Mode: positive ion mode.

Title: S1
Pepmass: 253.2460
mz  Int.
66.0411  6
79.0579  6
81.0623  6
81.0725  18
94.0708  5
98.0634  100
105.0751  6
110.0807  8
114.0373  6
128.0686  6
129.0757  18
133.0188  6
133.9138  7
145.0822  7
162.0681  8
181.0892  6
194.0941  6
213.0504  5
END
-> Not annotated. RT = 8.6 min

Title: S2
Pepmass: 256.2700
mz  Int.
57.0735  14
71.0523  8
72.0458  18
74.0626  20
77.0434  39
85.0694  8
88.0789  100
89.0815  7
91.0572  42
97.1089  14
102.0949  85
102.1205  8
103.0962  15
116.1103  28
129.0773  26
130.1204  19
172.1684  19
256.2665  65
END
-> No confident match or formula. RT = 8.9 min

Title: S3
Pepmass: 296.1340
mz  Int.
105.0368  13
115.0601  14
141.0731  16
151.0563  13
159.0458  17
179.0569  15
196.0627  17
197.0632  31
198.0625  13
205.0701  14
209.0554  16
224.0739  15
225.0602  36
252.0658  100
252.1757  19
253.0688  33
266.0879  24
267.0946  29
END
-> Precursor loses C3H9NO2 to 205.0701. RT = 9.1 min

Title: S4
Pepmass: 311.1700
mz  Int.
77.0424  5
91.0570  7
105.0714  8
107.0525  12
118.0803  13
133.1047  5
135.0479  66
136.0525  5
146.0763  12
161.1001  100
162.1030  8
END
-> Formula candidates: C17H27O3S+ 0.36. RT = 9.4 min

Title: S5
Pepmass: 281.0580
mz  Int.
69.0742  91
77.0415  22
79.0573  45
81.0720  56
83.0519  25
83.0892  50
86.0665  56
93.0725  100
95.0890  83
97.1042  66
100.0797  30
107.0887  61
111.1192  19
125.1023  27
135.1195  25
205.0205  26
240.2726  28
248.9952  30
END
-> Not annotated. RT = 9.4 min

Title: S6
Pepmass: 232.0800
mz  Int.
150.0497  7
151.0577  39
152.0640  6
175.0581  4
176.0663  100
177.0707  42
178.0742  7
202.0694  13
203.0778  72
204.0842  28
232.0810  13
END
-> Precursor loses CO to 204.0842, CH2O to 202.0694. RT = 9.6 min

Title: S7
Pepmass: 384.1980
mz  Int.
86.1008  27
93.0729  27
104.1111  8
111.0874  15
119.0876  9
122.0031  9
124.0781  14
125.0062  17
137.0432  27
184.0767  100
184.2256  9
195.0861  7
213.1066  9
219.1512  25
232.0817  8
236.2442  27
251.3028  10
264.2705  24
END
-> Formula candidates: C18H30N3O4S+ 0.15. RT = 9.7 min

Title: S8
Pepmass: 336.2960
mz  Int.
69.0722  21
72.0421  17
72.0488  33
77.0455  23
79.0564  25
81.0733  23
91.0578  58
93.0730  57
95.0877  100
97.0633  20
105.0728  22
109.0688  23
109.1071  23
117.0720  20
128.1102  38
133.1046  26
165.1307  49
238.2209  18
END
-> No confident match or formula. RT = 9.8 min

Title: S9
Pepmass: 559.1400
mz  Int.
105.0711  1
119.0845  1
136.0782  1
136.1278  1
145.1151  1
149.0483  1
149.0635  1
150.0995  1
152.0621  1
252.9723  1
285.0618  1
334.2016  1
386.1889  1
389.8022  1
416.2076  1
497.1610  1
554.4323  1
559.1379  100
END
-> Best ion formula, uncertain: C32H24NaO8+. This scan alone may not settle the call. RT = 10.6 min

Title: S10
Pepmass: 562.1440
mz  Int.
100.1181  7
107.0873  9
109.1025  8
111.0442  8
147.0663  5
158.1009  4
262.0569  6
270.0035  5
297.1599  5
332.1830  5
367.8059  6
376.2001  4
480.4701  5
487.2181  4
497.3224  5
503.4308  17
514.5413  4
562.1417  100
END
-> By mass alone: 147.0663 C6H11O4+, 109.1025 C8H13+. RT = 10.7 min

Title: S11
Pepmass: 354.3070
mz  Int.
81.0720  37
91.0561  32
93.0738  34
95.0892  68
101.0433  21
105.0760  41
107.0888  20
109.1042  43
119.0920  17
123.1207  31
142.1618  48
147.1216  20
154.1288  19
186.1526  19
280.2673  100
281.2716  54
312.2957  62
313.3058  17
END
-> Precursor loses C2H2O to 312.2957. RT = 10.8 min

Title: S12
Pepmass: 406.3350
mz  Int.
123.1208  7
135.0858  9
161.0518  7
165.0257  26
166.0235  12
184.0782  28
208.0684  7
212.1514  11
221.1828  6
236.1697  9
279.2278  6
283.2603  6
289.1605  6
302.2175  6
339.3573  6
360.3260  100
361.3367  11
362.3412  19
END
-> Best ion formula, uncertain: C25H44NO3+. RT = 10.9 min

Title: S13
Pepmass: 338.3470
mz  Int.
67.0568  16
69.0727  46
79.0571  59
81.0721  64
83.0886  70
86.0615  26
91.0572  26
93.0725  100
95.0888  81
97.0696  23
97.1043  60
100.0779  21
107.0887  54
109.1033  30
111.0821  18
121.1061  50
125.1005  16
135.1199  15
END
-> Unknown. RT = 10.9 min

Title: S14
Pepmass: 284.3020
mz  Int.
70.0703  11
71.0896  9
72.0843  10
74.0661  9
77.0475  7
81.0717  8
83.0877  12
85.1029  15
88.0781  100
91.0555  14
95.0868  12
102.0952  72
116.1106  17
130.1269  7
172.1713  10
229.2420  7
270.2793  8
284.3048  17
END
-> Unknown. RT = 11.1 min

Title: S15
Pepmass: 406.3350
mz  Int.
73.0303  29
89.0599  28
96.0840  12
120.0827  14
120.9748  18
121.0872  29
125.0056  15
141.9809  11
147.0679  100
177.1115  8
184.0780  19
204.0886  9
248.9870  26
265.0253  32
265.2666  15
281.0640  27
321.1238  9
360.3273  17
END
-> Fragment formulas: 360.3273 C24H42NO+, 121.0872 C5H13O3+. Best ion formula, uncertain: C25H44NO3+. Some main peaks are unassigned, so the spectrum may be mixed. RT = 11.3 min

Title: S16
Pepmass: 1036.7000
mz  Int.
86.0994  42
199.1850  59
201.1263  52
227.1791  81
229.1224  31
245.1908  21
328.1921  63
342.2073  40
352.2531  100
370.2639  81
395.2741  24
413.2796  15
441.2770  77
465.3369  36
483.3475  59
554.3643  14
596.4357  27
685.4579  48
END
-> Ion C53H94N7O13+, likely [M+H]+ of C53H93N7O13; structure open. Confidence 0.97. RT = 11.3 min.
Candidates for C53H93N7O13 [M+H]+, with the chance of each: Surfactin C, CC(C)CCCCCCCCCC1CC(O)=NC(CCC(=O)O)C(O)=NC(CC(C)C)C(O)=NC(CC(C)C)C(O)=NC(C(C)C)C(O)=NC(CC(=O)O)C(O)=NC(CC(C)C)C(O)=NC(CC(C)C)C(=O)O1: 0.11 | CCCCCCCCCCCCC1CC(=O)NC(CCC(=O)O)C(=O)NC(CC(C)C)C(=O)NC(CC(C)C)C(=O)NC(C(C)C)C(=O)NC(CC(=O)O)C(=O)NC(CC(C)C)C(=O)NC(CC(C)C)C(=O)O1: 0.11 | CCC(C)CCCCCCCCC1CC(O)=NC(CCC(=O)O)C(O)=NC(CC(C)C)C(O)=NC(CC(C)C)C(O)=NC(C(C)C)C(O)=NC(CC(=O)O)C(O)=NC(CC(C)C)C(O)=NC(CC(C)C)C(=O)O1: 0.06 | CC(C)CCCCCCCCCCC1OC(=O)C(CC(C)C)NC(=O)C(CC(C)C)NC(=O)C(CC(=O)O)NC(=O)C(C(C)C)NC(=O)C(CC(C)C)NC(=O)C(CC(C)C)NC(=O)C(CCC(=O)O)NC1=O: 0.04 | not listed: 0.68

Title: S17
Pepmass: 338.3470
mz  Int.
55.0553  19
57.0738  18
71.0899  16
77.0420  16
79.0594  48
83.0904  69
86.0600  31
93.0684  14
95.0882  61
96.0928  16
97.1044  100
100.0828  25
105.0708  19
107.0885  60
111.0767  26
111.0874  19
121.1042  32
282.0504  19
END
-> By mass alone: 105.0708 C8H9+, 86.0600 C4H8NO+, 55.0553 C4H7+. RT = 11.6 min

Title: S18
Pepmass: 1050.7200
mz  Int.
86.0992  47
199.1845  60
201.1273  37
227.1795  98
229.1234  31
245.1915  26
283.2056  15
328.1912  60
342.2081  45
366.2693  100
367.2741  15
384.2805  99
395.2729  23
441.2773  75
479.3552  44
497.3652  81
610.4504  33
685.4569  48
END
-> [M+H]+ of C54H95N7O13; probably Surfactin D, CC(C)CCCCCCCCCCC1CC(=O)NC(CCC(=O)O)C(=O)NC(CC(C)C)C(=O)NC(CC(C)C)C(=O)NC(C(C)C)C(=O)NC(CC(=O)O)C(=O)NC(CC(C)C)C(=O)NC(CC(C)C)C(=O)O1 or a near isomer. Likely class: Peptidomimetics. Confidence 0.88. RT = 11.8 min.
Candidates for C54H95N7O13 [M+H]+, with the chance of each: Surfactin D, CC(C)CCCCCCCCCCC1CC(=O)NC(CCC(=O)O)C(=O)NC(CC(C)C)C(=O)NC(CC(C)C)C(=O)NC(C(C)C)C(=O)NC(CC(=O)O)C(=O)NC(CC(C)C)C(=O)NC(CC(C)C)C(=O)O1: 0.05 | CCCCCCCCCCCCCC1CC(=O)NC(CCC(=O)O)C(=O)NC(CC(C)C)C(=O)NC(CC(C)C)C(=O)NC(C(C)C)C(=O)NC(CC(=O)O)C(=O)NC(CC(C)C)C(=O)NC(CC(C)C)C(=O)O1 (in silico): 0.04 | CCCC1NC(=O)C(CCC(=O)O)NC(=O)CC(CCCCCCCCCCCC(C)C)OC(=O)C(C(C)C)NC(=O)C(CC(C)C)NC(=O)C(CC(=O)O)NC(=O)C(CC(C)C)NC(=O)C(CC(C)C)NC1=O: 0.04 | not listed: 0.87

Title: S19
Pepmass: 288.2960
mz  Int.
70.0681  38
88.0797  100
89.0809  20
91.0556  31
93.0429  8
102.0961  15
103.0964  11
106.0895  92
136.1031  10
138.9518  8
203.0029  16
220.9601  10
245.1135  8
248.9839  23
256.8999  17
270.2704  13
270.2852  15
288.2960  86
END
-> Precursor loses H2O to 270.2852. RT = 11.9 min

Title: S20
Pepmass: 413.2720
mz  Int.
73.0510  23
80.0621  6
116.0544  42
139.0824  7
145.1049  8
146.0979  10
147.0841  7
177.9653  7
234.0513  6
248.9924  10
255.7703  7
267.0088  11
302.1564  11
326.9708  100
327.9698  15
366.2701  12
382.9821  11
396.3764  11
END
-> By mass alone: 146.0979 C10H12N+. RT = 12.9 min

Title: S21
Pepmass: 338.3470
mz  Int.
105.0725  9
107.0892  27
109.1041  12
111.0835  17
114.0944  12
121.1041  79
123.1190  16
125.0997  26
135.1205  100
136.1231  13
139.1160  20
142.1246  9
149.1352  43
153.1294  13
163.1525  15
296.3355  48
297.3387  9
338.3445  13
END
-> Precursor loses C2H2O to 296.3355. Main product ions: 153.1294 C10H17O+, 142.1246 C8H16NO+. Best ion formula, uncertain: C22H44NO+. Some main peaks are unassigned, so the spectrum may be mixed. RT = 13.0 min

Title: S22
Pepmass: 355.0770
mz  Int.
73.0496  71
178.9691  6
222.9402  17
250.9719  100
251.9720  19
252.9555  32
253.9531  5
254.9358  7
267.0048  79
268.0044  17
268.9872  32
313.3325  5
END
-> Likely inorganic or metal-containing ion. Confidence 0.80. RT = 13.2 min

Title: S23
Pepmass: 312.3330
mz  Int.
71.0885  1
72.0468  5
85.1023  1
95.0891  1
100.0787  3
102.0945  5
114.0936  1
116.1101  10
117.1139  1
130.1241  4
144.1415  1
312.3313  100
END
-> By mass alone: 85.1023 C6H13+. RT = 13.3 min

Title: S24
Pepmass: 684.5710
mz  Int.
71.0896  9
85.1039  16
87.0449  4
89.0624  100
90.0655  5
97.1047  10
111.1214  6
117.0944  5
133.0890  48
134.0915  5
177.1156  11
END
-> Best ion formula, uncertain: C36H78NO10+. This scan alone may not settle the call. Some main peaks are unassigned, so the spectrum may be mixed. RT = 13.5 min

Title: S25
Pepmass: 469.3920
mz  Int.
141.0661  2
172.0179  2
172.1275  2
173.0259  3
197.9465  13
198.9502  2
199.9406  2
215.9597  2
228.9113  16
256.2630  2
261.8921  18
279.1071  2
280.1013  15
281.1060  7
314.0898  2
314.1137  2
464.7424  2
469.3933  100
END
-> By mass alone: 141.0661 C6H9N2O2+. RT = 13.8 min

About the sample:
Organism or sample type: Bacillus velezensis
MS platform: Xevo G2 Q-Tof
Preparation in this study: Extracts from agar cultures analysed by LC-MS on a Xevo G2 Q-Tof, centroid data; three injections per sample.
Sample metadata: medium: LB; treatment: monoculture (no co-culture partner)
Study: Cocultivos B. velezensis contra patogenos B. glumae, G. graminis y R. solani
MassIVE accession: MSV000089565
